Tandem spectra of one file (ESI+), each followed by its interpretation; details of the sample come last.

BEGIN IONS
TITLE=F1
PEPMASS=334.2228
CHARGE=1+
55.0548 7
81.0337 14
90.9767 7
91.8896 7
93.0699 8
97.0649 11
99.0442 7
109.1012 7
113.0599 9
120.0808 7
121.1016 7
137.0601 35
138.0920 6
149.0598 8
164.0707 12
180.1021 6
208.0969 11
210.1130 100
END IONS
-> Ion formula probably C16H32NO6+. The call may need more than this one scan. Some main peaks are unassigned, so the spectrum may be mixed. Observed at 3.6 min.

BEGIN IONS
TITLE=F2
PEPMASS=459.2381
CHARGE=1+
67.0547 12 C5H7+
81.0337 10 C5H5O+
95.0492 100 C6H7O+
96.0526 10
107.0855 9 C8H11+
109.1014 10 C8H13+
119.0857 13 C9H11+
121.1016 7 C9H13+
123.0444 9 C7H7O2+
151.0756 30 C9H11O2+
161.0969 9 C11H13O+
209.0962 7 C15H13O+
227.1432 7 C16H19O+
321.1851 7 C22H25O2+
335.1996 7
339.1956 11 C22H27O3+
381.2057 12 C24H29O4+ (loss of C2H6O3)
399.2161 11 C24H31O5+ (loss of C2H4O2)
END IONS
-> Ion formula probably C26H35O7+. Confidence 0.89. Observed at 3.8 min.
Candidates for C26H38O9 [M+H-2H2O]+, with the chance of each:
  C=CC1(C)CC(=O)C2(O)C(C)(O1)C(OC(C)=O)C(OC(C)=O)C1C(C)(C)CCC(OC(C)=O)C12C, p=0.14
  something else, p=0.86

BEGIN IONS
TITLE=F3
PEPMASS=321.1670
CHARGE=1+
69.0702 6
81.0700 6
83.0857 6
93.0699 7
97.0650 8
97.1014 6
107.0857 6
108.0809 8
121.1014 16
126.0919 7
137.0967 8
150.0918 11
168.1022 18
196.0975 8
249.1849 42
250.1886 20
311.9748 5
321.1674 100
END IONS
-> By mass alone: 137.0967 C9H13O+, 126.0919 C7H12NO+, 121.1014 C9H13+, 108.0809 C7H10N+, 107.0857 C8H11+, 97.1014 C7H13+, 97.0650 C6H9O+, 93.0699 C7H9+, 83.0857 C6H11+, 81.0700 C6H9+, 69.0702 C5H9+. Observed at 4.0 min.

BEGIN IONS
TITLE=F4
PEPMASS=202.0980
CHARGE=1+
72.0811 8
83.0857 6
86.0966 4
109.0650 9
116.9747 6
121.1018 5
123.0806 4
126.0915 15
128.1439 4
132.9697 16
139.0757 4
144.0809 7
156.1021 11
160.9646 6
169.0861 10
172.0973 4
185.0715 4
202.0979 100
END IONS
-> Precursor loses NH3 to 185.0715. By mass alone: 144.0809 C10H10N+, 139.0757 C8H11O2+, 126.0915 C7H12NO+, 123.0806 C8H11O+, 121.1018 C9H13+, 109.0650 C7H9O+, 86.0966 C5H12N+, 83.0857 C6H11+, 72.0811 C4H10N+. Often a marker: 86.0966 (leucine or isoleucine immonium); isomers are possible. Observed at 1.9 min.

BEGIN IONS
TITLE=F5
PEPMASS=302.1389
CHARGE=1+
69.0702 11 C5H9+
70.0654 10 C4H8N+
84.0809 14 C5H10N+
86.0965 9 C5H12N+
95.0855 10 C7H11+
115.0756 56 C6H11O2+
116.0708 18 C5H10NO2+
119.0857 27 C9H11+
121.0650 100 C8H9O+
122.0684 9
123.0442 18 C7H7O2+
138.0918 27 C8H12NO+
159.1168 41 C12H15+
165.0549 10 C9H9O3+
180.1022 13 C10H14NO2+
203.1433 57 C14H19O+ (loss of C3HNO3)
221.1537 14
302.1378 20 precursor
END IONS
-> Tentatively Dihydro-N-Caffeoyltyramine, O=C(CCc1ccc(O)c(O)c1)NCCc1ccc(O)cc1 (C17H19NO4, [M+H]+). Likely class: Phenols. Confidence 0.69. Observed at 2.9 min.
Candidates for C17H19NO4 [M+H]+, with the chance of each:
  Dihydro-N-Caffeoyltyramine, O=C(CCc1ccc(O)c(O)c1)NCCc1ccc(O)cc1, p=0.69
  something else, p=0.31

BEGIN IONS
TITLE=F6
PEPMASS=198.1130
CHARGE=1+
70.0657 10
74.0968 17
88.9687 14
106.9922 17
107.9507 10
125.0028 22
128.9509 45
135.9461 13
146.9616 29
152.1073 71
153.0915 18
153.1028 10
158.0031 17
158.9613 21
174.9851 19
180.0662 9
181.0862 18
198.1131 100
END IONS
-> Ion formula probably C10H16NO3+. Observed at 2.0 min.

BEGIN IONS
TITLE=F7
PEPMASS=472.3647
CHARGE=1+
81.0701 26 C6H9+
85.0648 14 C5H9O+
105.0700 14 C8H9+
107.0856 17 C8H11+
135.1169 13 C10H15+
145.0861 31 C7H13O3+
145.1015 16 C11H13+
147.1169 13 C11H15+
159.1173 17 C12H15+
161.1323 15 C12H17+
199.1490 13 C15H19+
213.1642 13 C16H21+
253.1944 17
255.2110 20 C19H27+
273.2211 21
401.3049 100 C26H41O3+ (loss of H9NO3)
402.3089 41
419.3158 28 C26H43O4+ (loss of 2 H2O + NH3)
END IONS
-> Likely formula C26H46O6 ([M+NH4]+, ion C26H50NO6+). Likely class: Steroids and steroid derivatives. Confidence 0.85. Observed at 3.8 min.
Candidates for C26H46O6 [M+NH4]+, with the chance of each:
  27-Norcholestanehexol, CC(CCC(O)C(O)CO)C1CCC2C3C(O)CC4CC(O)CCC4(C)C3CC(O)C12C, p=0.44
  something else, p=0.56

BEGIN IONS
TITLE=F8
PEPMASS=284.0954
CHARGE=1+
121.0652 6 C8H9O+
149.0599 100 C9H9O2+
150.0631 10
151.0758 5 C9H11O2+
END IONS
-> Ion formula probably C13H18NO4S+. Confidence 0.82. Observed at 2.1 min.

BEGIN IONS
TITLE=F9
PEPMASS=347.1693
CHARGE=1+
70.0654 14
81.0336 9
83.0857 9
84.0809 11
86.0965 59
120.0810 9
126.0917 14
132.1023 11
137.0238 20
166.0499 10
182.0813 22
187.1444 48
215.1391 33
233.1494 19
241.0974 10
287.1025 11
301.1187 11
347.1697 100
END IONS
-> By mass alone: 132.1023 C6H14NO2+, 126.0917 C7H12NO+, 120.0810 C8H10N+, 86.0965 C5H12N+, 84.0809 C5H10N+, 83.0857 C6H11+, 81.0336 C5H5O+, 70.0654 C4H8N+. Often a marker: 120.0810 (phenylalanine immonium), 86.0965 (leucine or isoleucine immonium), 84.0809 (lysine or pipecolate immonium); isomers are possible. Observed at 2.6 min.

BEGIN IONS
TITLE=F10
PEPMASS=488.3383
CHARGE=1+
91.8874 17
121.1014 16 C9H13+
123.0808 18 C8H11O+
135.0807 24 C9H11O+
161.1324 18 C12H17+
180.1021 24 C10H14NO2+
196.0974 24 C10H14NO3+
253.1950 18 C19H25+
255.2109 18 C19H27+
271.2061 32 C19H27O+
273.2215 45 C19H29O+
381.2787 24 C26H37O2+
395.2946 21 C27H39O2+ (loss of C2H7NO3)
412.3213 45 C27H42NO2+ (loss of C2H4O3)
428.3157 100 C27H42NO3+ (loss of C2H4O2)
429.3193 22
430.3316 21 C27H44NO3+ (loss of C2H2O2)
488.3376 43 precursor
END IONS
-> Tentatively CC(=O)OC1CCC2(C)C(CCC3C2CCC2(C)C3CC3OC4(OCC(C)CC4=NO)C(C)C32)C1 or a related isomer (C29H45NO5, [M+H]+). Likely class: Steroids and steroid derivatives. Confidence 0.51. Observed at 3.7 min.
Candidates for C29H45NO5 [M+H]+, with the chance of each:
  CC(=O)OC1CCC2(C)C(CCC3C2CCC2(C)C3CC3OC4(OCC(C)CC4=NO)C(C)C32)C1, p=0.16
  CC(=O)OC1CCC2(C)C(CCC3C2CCC2(C)C3CC3OC4(CC(C)CO4)C(=NO)C(C)C32)C1, p=0.04
  something else, p=0.80

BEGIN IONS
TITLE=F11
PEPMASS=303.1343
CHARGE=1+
69.0703 18 C5H9+
70.0656 29 C4H8N+
72.0812 32 C4H10N+
81.0337 24 C5H5O+
84.0810 21 C5H10N+
86.0967 39 C5H12N+
90.9767 72
133.0768 18 C8H9N2+
144.0813 28 C10H10N+
159.0919 58 C10H11N2+
167.0819 49 C8H11N2O2+
170.0598 18 C11H8NO+
195.0924 37 C13H11N2+
212.0716 26 C13H10NO2+ (loss of C3H9NO2)
285.1235 64 C16H17N2O3+ (loss of H2O)
286.1074 33 C16H16NO4+ (loss of NH3)
287.1403 39
303.1329 100 precursor
END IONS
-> Ion formula probably C16H19N2O4+. Confidence 0.58. Observed at 2.3 min.

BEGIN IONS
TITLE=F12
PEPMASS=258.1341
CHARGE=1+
82.0654 13 C5H8N+
84.9598 16
85.0285 10 C4H5O2+
100.0758 92 C5H10NO+
113.0235 20 C5H5O3+
138.0918 13 C8H12NO+
148.0759 11 C9H10NO+
166.0865 100 C9H12NO2+ (loss of C3H8O3)
167.0899 11
194.0818 39 C10H12NO3+ (loss of C2H8O2)
210.1128 13 C11H16NO3+ (loss of CH4O2)
212.0710 15
212.0921 11 C10H14NO4+ (loss of C2H6O)
222.1128 49 C12H16NO3+ (loss of 2 H2O)
223.1161 10
236.0231 12
240.1231 15 C12H18NO4+ (loss of H2O)
258.1336 10 precursor
END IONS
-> Likely formula C12H19NO5 ([M+H]+, ion C12H20NO5+). Confidence 0.71. Observed at 2.5 min.

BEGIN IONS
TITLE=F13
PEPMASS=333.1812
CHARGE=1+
67.0546 11 C5H7+
95.0491 11 C6H7O+
97.0649 13 C6H9O+
112.0758 10 C6H10NO+
123.0444 41 C7H7O2+
149.0600 39 C9H9O2+
168.1387 27 C10H18NO+
175.0757 19 C11H11O2+
194.1546 14 C12H20NO+
201.0551 11 C12H9O3+
210.1128 68 C11H16NO3+
215.1066 10 C14H15O2+
257.1649 100 C16H21N2O+ (loss of C2H4O3)
258.1686 17
301.1553 29 C17H21N2O3+ (loss of CH4O)
302.1622 14 C17H22N2O3+•
316.1913 15
333.1811 43 precursor
END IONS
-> Likely formula C18H24N2O4 ([M+H]+, ion C18H25N2O4+). This scan alone may not settle the call. Confidence 0.85. Observed at 3.5 min.

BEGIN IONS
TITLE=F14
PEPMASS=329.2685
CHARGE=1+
57.0704 38 C4H9+
67.0545 37 C5H7+
69.0702 44 C5H9+
79.0544 28 C6H7+
81.0700 83 C6H9+
90.9767 30
95.0855 37 C7H11+
97.0650 30 C6H9O+
97.1013 43 C7H13+
98.9844 33
109.1014 24 C8H13+
121.1015 86 C9H13+
135.1171 61 C10H15+
149.1330 23 C11H17+
219.2106 48 C16H27+
237.2217 31 C16H29O+ (loss of C3H8O3)
277.2166 44 C18H29O2+ (loss of CH8O2)
295.2271 100 C18H31O3+ (loss of CH6O)
END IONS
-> Likely the lipid MG 16:1 (C19H36O4, [M+H]+). Confidence 0.84. Observed at 5.1 min.

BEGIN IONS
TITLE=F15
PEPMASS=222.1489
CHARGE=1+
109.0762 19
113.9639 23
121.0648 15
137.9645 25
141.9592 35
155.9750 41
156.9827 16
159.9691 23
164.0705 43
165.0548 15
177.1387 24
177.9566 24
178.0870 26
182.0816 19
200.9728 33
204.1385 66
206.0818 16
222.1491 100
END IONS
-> Ion formula C13H20NO2+; adduct and structure open. Some main peaks are unassigned, so the spectrum may be mixed. Observed at 2.4 min.

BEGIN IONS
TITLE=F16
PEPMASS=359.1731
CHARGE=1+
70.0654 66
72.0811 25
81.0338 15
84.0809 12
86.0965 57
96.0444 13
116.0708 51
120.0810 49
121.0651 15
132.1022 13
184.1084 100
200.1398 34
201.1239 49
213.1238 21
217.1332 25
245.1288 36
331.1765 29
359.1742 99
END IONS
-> By mass alone: 132.1022 C6H14NO2+, 121.0651 C8H9O+, 120.0810 C8H10N+, 116.0708 C5H10NO2+, 96.0444 C5H6NO+, 86.0965 C5H12N+, 84.0809 C5H10N+, 81.0338 C5H5O+, 72.0811 C4H10N+, 70.0654 C4H8N+. Often a marker: 120.0810 (phenylalanine immonium), 86.0965 (leucine or isoleucine immonium), 70.0654 (proline immonium); isomers are possible. Observed at 2.6 min.

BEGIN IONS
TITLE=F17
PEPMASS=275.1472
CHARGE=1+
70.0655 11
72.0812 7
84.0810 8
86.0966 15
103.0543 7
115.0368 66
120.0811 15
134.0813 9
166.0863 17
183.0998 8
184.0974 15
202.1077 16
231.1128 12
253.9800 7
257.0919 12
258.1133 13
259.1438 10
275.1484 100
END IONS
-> By mass alone: 120.0811 C8H10N+, 103.0543 C8H7+, 86.0966 C5H12N+, 84.0810 C5H10N+, 72.0812 C4H10N+, 70.0655 C4H8N+. Often a marker: 120.0811 (phenylalanine immonium), 86.0966 (leucine or isoleucine immonium), 70.0655 (proline immonium); isomers are possible. Observed at 2.3 min.

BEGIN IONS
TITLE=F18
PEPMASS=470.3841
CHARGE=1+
59.0496 100 C3H7O+
87.0441 26 C4H7O2+
91.8874 6
109.1014 8 C8H13+
115.0755 7 C6H11O2+
117.0911 38 C6H13O2+
127.1121 13 C8H15O+
143.1070 6 C8H15O2+
145.1015 7 C11H13+
165.0912 12 C10H13O2+
175.1333 10 C9H19O3+
253.1950 6 C19H25+
363.3044 9
381.3152 35 C27H41O+ (loss of H11NO4)
382.3189 8
399.2887 14
399.3259 26 C27H43O2+ (loss of H9NO3)
400.3295 8
END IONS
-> Tentatively 5beta-cholestane-3alpha,7alpha,12alpha,24,26-pentol, CC(CO)C(O)CCC(C)C1CCC2C3C(O)CC4CC(O)CCC4(C)C3CC(O)C12C or a related isomer (C27H48O5, [M+NH4]+). Confidence 0.66. Observed at 4.3 min.

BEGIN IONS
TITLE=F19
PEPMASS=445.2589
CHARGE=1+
67.0546 10 C5H7+
81.0337 19 C5H5O+
95.0492 100 C6H7O+
96.0525 11
97.1012 5 C7H13+
121.1014 4 C9H13+
130.0656 5
163.0388 8 C9H7O3+
268.0970 6
391.2270 5 C26H31O3+ (loss of 3 H2O)
END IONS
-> Ion formula probably C26H37O6+. Confidence 0.76. Observed at 3.9 min.

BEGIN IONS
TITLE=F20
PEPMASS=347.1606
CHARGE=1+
80.9482 16
93.0699 13 C7H9+
95.0857 13 C7H11+
97.0651 12 C6H9O+
155.1071 19 C9H15O2+
173.1176 14 C9H17O3+
188.0714 15 C11H10NO2+
195.1391 18 C12H19O2+
224.1278 38 C12H18NO3+
256.0970 100 C15H14NO3+ (loss of C3H9NO2)
257.1007 16
277.2164 14
284.0920 59 C16H14NO4+ (loss of C2H9NO)
295.2265 16
302.1750 70
304.1906 13
330.1333 34 C18H20NO5+ (loss of NH3)
331.1372 16
END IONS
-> Ion formula probably C18H23N2O5+. Confidence 0.81. Observed at 4.1 min.

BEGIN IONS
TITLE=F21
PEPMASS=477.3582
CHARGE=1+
69.0702 20 C5H9+
81.0701 27 C6H9+
95.0857 19 C7H11+
107.0858 20 C8H11+
109.1013 18 C8H13+
123.1172 13 C9H15+
135.0808 12 C9H11O+
135.1174 12 C10H15+
149.0963 24 C10H13O+
151.0758 16 C9H11O2+
163.0751 11 C10H11O2+
165.0912 100 C10H13O2+
166.0945 14
191.1072 20 C12H15O2+
203.1076 15 C13H15O2+
205.1226 21 C13H17O2+
423.3245 11
437.2643 26
END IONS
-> Ion formula probably C29H49O5+. This scan alone may not settle the call. Confidence 0.77. Observed at 4.7 min.

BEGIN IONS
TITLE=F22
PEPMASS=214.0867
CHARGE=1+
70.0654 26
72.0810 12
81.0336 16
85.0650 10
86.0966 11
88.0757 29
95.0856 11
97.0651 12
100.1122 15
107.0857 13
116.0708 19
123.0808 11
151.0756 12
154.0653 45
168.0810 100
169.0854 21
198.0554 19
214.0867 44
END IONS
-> Ion formula C13H12NO2+; adduct and structure open. This scan alone may not settle the call. Observed at 2.3 min.

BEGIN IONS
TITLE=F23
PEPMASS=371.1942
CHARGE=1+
86.0966 4 C5H12N+
90.9766 4
228.0998 5 C12H15NNaO2+
246.1101 100 C12H17NNaO3+
247.1137 16
261.0757 17
END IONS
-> Ion formula probably C19H28N2NaO4+. Confidence 0.55. Observed at 3.6 min.

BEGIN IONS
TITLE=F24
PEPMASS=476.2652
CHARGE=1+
93.0701 9 C7H9+
95.0492 100 C6H7O+
95.0856 12 C7H11+
96.0525 7
121.1012 6 C9H13+
135.1170 6 C10H15+
137.0602 12 C8H9O2+
145.0654 6 C10H9O+
165.0908 6 C10H13O2+
169.1017 6 C13H13+
257.1539 9 C17H21O2+
335.2004 7 C23H27O2+
353.2108 30 C23H29O3+
354.2153 6
381.2068 10 C24H29O4+ (loss of C2H9NO3)
423.2177 11 C26H31O5+ (loss of 2 H2O + NH3)
424.2185 8
441.2274 15 C26H33O6+ (loss of H2O + NH3)
END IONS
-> Ion formula probably C26H38NO7+. This ion alone may not settle the call. Confidence 0.55. Observed at 3.8 min.

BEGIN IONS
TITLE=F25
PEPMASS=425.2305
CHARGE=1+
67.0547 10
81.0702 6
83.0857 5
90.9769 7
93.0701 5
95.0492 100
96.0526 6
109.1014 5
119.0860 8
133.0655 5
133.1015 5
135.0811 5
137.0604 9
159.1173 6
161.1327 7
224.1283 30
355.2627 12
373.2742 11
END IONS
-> By mass alone: 161.1327 C12H17+, 159.1173 C12H15+, 137.0604 C8H9O2+, 135.0811 C9H11O+, 119.0860 C9H11+, 95.0492 C6H7O+, 93.0701 C7H9+, 81.0702 C6H9+, 67.0547 C5H7+. Observed at 3.9 min.

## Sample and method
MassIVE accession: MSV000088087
